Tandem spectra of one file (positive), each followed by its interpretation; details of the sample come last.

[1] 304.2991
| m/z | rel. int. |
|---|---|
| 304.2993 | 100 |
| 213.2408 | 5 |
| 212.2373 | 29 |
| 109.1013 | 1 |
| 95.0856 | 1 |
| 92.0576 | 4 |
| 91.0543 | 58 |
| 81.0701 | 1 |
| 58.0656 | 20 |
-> Peaks explained: 212.2373 C14H30N+, 91.0543 C7H7+, 58.0656 C3H8N+. Likely Benzododecinium, CCCCCCCCCCCC[N+](C)(C)Cc1ccccc1 or a close isomer (C21H38N, [M]+). Class: Benzene and substituted derivatives. (p = 0.81). Eluted at 309 s.
Ranked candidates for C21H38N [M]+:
- Benzododecinium, CCCCCCCCCCCC[N+](C)(C)Cc1ccccc1 0.81
- none of these 0.19

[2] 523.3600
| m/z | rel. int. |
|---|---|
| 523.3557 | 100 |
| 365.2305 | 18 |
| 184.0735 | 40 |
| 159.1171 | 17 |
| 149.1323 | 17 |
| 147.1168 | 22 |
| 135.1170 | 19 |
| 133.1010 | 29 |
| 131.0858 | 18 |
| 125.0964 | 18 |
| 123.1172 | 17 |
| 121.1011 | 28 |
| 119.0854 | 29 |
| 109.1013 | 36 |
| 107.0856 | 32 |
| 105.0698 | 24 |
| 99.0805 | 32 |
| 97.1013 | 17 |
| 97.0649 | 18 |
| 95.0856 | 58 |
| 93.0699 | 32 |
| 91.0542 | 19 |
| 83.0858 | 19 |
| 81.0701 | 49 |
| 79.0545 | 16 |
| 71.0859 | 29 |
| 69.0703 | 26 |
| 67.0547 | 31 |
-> Small ions: 109.1013 C8H13+, 95.0856 C7H11+, 81.0701 C6H9+. Eluted at 309 s.

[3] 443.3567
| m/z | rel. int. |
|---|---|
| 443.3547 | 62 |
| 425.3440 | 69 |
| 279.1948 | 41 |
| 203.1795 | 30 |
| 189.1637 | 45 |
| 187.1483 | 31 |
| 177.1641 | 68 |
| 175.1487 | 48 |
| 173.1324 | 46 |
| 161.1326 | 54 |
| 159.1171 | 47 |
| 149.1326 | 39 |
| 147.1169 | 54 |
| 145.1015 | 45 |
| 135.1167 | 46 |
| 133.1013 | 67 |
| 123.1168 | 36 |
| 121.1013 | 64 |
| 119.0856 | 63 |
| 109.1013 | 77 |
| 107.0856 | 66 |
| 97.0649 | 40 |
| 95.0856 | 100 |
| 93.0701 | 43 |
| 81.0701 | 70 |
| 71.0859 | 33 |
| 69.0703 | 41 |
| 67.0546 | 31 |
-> Small ions: 109.1013 C8H13+, 95.0856 C7H11+, 81.0701 C6H9+. Formula candidates: C26H51O3S+, score 0.21. Eluted at 309 s.

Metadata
Organism or sample type: Mus musculus
Acquired on: Q Exactive
Preparation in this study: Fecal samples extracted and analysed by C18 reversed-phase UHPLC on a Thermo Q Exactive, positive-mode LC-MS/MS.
Treatment: control (no sleep disruption)
Material: feces
Method: C18 RP UHPLC, Q Exactive, positive mode
Time: before sleep disruption
Strain: C57BL/6N
Medium: regular chow diet
Latitude and longitude as deposited: 42.06 N, 87.67 W
Study: ONR MouseStudy
